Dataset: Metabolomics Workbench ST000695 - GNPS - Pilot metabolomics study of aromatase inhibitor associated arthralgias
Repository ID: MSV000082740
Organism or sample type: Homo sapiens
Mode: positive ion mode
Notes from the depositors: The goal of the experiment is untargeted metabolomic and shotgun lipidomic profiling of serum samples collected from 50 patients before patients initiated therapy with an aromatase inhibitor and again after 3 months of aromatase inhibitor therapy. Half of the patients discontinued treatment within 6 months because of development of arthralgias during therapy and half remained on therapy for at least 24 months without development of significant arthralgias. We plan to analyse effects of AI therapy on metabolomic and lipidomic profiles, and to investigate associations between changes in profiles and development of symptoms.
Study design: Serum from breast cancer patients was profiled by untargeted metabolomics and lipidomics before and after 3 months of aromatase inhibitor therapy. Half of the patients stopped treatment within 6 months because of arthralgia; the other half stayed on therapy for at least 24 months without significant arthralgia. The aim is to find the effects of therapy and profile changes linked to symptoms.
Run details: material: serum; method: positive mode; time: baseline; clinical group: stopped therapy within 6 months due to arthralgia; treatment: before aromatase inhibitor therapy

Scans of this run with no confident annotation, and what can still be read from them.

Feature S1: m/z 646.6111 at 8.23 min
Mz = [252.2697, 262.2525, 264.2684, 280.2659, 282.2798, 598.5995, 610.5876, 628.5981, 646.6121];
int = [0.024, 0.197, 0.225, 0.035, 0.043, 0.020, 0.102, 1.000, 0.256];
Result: Ion formula C42H80NO3+; adduct and structure open.

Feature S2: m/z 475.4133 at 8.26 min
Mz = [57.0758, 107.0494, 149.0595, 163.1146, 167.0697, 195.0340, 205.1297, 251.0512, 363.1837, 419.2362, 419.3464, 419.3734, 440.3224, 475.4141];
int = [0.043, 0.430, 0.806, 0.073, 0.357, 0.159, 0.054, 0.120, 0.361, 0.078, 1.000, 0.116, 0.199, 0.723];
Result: Best ion formula, uncertain: C31H55O3+. This scan alone may not settle the call.

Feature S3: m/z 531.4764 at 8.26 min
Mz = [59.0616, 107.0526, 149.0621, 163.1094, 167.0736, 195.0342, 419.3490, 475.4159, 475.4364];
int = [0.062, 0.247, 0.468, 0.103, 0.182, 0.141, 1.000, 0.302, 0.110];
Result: Ion formula C35H63O3+; adduct and structure open. Another ion of the same compound would help confirm this.

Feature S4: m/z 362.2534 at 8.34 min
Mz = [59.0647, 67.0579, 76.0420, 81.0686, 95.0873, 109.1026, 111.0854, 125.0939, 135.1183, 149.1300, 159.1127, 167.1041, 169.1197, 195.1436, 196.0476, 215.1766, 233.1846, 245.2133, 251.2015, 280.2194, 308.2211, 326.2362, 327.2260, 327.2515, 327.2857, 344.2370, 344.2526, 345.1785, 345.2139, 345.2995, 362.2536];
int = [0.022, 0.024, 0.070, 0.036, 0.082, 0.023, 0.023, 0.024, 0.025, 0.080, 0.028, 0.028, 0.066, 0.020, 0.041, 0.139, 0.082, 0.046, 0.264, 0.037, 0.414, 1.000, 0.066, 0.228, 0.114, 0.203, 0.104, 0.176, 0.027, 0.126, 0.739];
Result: Candidate ion formulas, none certain: C18H36NO6+ 0.18. Mass differences fit 2 H2O to 326.2362.

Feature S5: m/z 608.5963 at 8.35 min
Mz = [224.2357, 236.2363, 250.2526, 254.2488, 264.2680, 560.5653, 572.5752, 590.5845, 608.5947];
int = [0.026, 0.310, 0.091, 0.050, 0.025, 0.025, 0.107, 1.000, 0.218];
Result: Tentatively the lipid Cer 39:1;O2 (C39H77NO3, [M+H]+).
Peak formulas, by exact mass: m/z 608.5947 C39H78NO3+ (precursor) | m/z 590.5845 C39H76NO2+ (loss of H2O) | m/z 572.5752 C39H74NO+ (loss of 2 H2O) | m/z 254.2488 C16H32NO+ | m/z 250.2526 C17H32N+ | m/z 236.2363 C16H30N+

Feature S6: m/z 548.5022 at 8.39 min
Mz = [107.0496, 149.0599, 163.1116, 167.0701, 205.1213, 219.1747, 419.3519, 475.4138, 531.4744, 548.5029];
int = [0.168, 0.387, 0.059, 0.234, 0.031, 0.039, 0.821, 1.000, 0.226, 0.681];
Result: Likely Irganox 1076, CCCCCCCCCCCCCCCCCCOC(=O)CCc1cc(C(C)(C)C)c(O)c(C(C)(C)C)c1 or a close isomer (C35H62O3, [M+NH4]+). Class: Fatty Acyls.
Peak formulas, by exact mass: m/z 548.5029 C35H66NO3+ (precursor) | m/z 531.4744 C35H63O3+ (loss of NH3) | m/z 475.4138 C31H55O3+ (loss of C4H11N) | m/z 419.3519 C27H47O3+ (loss of C8H19N) | m/z 167.0701 C9H11O3+ | m/z 163.1116 C11H15O+ | m/z 149.0599 C9H9O2+ | m/z 107.0496 C7H7O+
Chance of each structure for C35H62O3 [M+NH4]+: Irganox 1076, CCCCCCCCCCCCCCCCCCOC(=O)CCc1cc(C(C)(C)C)c(O)c(C(C)(C)C)c1, p=0.77 | octadecyl 3-(2,3-ditert-butyl-4-hydroxyphenyl)propanoate, CCCCCCCCCCCCCCCCCCOC(=O)CCc1ccc(O)c(C(C)(C)C)c1C(C)(C)C, p=0.03 | other, p=0.20

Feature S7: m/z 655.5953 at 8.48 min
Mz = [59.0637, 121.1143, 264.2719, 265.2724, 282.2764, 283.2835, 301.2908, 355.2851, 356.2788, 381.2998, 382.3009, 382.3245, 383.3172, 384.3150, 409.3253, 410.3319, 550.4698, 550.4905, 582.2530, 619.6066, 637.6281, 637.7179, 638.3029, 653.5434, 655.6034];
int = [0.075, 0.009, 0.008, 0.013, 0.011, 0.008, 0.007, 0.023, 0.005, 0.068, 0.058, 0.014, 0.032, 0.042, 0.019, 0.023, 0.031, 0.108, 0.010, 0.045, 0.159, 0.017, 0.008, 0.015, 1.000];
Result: Best ion formula, uncertain: C39H79N2O5+. Another ion of the same compound would help confirm this.

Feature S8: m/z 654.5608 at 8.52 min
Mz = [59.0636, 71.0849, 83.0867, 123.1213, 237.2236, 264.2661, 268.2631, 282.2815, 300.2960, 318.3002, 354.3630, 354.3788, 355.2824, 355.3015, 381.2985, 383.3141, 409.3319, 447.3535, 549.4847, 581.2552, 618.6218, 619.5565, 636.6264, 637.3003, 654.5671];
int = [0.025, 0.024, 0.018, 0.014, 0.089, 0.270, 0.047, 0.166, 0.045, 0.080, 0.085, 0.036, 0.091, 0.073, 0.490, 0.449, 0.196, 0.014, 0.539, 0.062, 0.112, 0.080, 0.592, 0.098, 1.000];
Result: Best ion formula, uncertain: C39H76NO6+. Class: Glycerolipids.
Peak formulas, by exact mass: m/z 654.5671 C39H76NO6+ (precursor) | m/z 549.4847 C35H65O4+ (loss of C4H11NO2) | m/z 409.3319 C25H45O4+ | m/z 383.3141 C23H43O4+ | m/z 381.2985 C23H41O4+ | m/z 355.3015 C25H39O+ | m/z 355.2824 C21H39O4+ | m/z 318.3002 C18H40NO3+ | m/z 282.2815 C18H36NO+ | m/z 268.2631 C17H34NO+ | m/z 237.2236 C16H29O+ | m/z 71.0849 C5H11+

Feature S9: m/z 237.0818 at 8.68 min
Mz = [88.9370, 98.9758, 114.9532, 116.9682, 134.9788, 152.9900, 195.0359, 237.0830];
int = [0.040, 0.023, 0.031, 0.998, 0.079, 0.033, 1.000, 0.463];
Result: Reads as calcium adduct ion (CaC8H21O3S+).

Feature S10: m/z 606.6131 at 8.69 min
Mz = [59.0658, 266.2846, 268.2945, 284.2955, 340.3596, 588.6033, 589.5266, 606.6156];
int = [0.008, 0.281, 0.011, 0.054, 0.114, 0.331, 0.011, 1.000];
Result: Ion formula C40H80NO2+; adduct and structure open. Class: Sphingolipids.
Peak formulas, by exact mass: m/z 606.6156 C40H80NO2+ (precursor) | m/z 340.3596 C22H46NO+ | m/z 284.2955 C18H38NO+ | m/z 266.2846 C18H36N+
Chance of each structure for C40H79NO2 [M+H]+: N-[(E,2S,3R)-3-hydroxyoctadec-4-en-2-yl]docosanamide, CCCCCCCCCCCCCC=CC(O)C(C)NC(=O)CCCCCCCCCCCCCCCCCCCCC, p=0.43 | CCCCCCCCCCCCCC=CC(O)CCNC(=O)CCCCCCCCCCCCCCCCCCCCC (in silico), p=0.03 | CCCCCCCCCCCCCC=CCC(CO)NC(=O)CCCCCCCCCCCCCCCCCCCCC (in silico), p=0.03 | other, p=0.51

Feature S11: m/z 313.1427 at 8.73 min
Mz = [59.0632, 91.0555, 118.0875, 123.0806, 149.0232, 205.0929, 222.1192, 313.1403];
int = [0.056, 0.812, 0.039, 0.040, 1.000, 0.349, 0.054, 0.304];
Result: Likely Benzyl butyl phthalate, CCCCOC(=O)c1ccccc1C(=O)OCc1ccccc1 or a close isomer (C19H20O4, [M+H]+). Class: Benzene and substituted derivatives.
Peak formulas, by exact mass: m/z 149.0232 C8H5O3+ (loss of C11H16O) | m/z 123.0806 C8H11O+ (loss of C11H10O3) | m/z 91.0555 C7H7+
Chance of each structure for C19H20O4 [M+H]+: Benzyl butyl phthalate, CCCCOC(=O)c1ccccc1C(=O)OCc1ccccc1, p=0.43 | other, p=0.57

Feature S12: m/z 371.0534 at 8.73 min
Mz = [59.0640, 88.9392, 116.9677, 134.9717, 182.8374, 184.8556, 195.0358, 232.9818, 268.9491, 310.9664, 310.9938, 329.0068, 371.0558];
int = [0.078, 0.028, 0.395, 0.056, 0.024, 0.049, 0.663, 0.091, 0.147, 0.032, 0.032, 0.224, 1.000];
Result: Likely metal adduct ion.

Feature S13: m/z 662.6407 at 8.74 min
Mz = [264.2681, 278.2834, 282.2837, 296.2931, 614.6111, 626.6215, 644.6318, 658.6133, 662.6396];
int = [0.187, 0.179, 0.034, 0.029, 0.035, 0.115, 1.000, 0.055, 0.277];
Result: Tentatively the lipid Cer 43:2;O2 (C43H83NO3, [M+H]+).
Peak formulas, by exact mass: m/z 662.6396 C43H84NO3+ (precursor) | m/z 644.6318 C43H82NO2+ (loss of H2O) | m/z 626.6215 C43H80NO+ (loss of 2 H2O) | m/z 278.2834 C19H36N+ | m/z 264.2681 C18H34N+

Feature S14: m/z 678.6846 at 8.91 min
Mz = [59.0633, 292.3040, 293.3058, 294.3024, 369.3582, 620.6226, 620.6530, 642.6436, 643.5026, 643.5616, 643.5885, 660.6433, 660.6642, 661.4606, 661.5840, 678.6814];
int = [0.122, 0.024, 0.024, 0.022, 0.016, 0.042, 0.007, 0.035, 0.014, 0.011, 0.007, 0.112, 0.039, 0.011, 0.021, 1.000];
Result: Likely inorganic or metal-containing ion. This scan alone may not settle the call.

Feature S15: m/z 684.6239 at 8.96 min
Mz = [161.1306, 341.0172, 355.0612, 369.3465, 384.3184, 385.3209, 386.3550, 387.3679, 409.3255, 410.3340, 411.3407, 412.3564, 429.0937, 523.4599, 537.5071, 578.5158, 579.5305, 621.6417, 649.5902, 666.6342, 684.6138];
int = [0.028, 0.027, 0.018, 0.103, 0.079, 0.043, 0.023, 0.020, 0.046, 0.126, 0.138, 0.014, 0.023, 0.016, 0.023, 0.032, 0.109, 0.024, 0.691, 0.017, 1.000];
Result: Likely the lipid Cer 43:2;O2 (C43H83NO3, [M+Na]+). Another ion of the same compound would help confirm this.

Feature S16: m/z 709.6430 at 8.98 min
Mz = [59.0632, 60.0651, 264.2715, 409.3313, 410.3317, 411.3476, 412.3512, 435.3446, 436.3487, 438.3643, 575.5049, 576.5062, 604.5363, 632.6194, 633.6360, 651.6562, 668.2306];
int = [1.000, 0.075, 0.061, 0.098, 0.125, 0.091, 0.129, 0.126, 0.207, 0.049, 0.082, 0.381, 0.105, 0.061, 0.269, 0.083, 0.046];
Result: Best ion formula, uncertain: C43H85N2O5+. Another ion of the same compound would help confirm this.
